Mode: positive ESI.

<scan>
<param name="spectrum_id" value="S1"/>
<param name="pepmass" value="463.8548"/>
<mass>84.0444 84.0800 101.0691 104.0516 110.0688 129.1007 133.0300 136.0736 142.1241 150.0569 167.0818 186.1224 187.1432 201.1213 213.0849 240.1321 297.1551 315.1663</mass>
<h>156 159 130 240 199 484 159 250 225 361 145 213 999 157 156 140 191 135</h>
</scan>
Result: Small ions: 84.0800 C5H10N+, 84.0444 C4H6NO+. Often a marker: 84.0800 (lysine or pipecolate immonium), 84.0444 (glutamate or glutamine fragment); isomers are possible. Observed at 2.8 min.

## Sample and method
Source: Mus musculus
Instrument: maXis
Study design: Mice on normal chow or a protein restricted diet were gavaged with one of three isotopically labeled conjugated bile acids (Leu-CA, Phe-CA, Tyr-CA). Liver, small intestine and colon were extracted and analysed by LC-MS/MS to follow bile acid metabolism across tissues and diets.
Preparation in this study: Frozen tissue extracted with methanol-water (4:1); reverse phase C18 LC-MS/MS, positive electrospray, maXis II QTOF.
Sample: latitude and longitude as deposited: 32.88 N, 117.23 W; extract: methanol-water (4:1); method: C18 reverse phase, ESI positive, maXis II; medium: protein restricted; material: small intestine; treatment: gavage of labeled Phe-CA; sex: female
Data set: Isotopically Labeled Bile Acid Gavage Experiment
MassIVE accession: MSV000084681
